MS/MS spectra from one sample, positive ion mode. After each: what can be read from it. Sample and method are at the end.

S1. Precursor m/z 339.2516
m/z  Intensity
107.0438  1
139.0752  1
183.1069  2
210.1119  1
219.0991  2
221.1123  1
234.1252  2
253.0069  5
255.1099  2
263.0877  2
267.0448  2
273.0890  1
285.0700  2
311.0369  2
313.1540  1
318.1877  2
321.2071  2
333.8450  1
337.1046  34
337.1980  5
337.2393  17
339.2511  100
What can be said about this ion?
Tentative composition C18H36NaO4+. This scan alone may not settle the call. Retention 206 s.

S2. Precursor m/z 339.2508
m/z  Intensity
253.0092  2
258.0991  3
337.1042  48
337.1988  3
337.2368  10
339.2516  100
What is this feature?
Tentative composition C18H36NaO4+. This scan alone may not settle the call. Retention 206 s.

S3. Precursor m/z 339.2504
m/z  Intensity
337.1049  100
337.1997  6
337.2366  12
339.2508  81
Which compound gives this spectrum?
Tentative composition C18H36NaO4+. Retention 207 s.

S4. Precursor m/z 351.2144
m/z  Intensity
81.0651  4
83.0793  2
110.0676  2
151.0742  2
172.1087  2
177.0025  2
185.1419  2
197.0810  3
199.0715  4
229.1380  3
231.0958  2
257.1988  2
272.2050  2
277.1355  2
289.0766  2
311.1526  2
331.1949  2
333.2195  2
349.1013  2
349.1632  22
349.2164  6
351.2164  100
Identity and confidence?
Tentative composition C20H31O5+. This scan alone may not settle the call. Retention 207 s.

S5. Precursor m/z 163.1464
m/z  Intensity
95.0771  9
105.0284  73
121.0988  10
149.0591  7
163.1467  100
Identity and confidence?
Tentative composition C12H19+. May be an in-source fragment. Retention 207 s.

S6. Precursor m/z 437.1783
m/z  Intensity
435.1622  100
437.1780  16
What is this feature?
Ion C20H30NaO9+, likely [M+Na]+ of C20H30O9; structure open. Retention 207 s.

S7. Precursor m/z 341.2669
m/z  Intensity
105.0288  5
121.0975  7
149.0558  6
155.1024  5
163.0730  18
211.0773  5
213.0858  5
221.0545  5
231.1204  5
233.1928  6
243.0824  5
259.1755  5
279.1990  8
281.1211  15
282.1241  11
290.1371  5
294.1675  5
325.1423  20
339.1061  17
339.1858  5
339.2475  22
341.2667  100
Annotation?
Composition C18H38NaO4+; not identified further. This ion alone may not settle the call. Retention 208 s.

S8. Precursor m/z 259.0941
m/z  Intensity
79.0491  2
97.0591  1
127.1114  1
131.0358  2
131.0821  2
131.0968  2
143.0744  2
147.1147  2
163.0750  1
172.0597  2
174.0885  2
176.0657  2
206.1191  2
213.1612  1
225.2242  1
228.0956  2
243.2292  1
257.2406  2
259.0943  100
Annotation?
Tentative composition C13H16NaO4+. This scan alone may not settle the call. Retention 209 s.

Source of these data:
Organism or sample type: Homo sapiens
Instrument: maXis
Study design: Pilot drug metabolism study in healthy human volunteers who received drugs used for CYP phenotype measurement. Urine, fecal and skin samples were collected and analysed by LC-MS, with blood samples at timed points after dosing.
Material: skin
Clinical group: healthy
Project: DrugMetabolism
MassIVE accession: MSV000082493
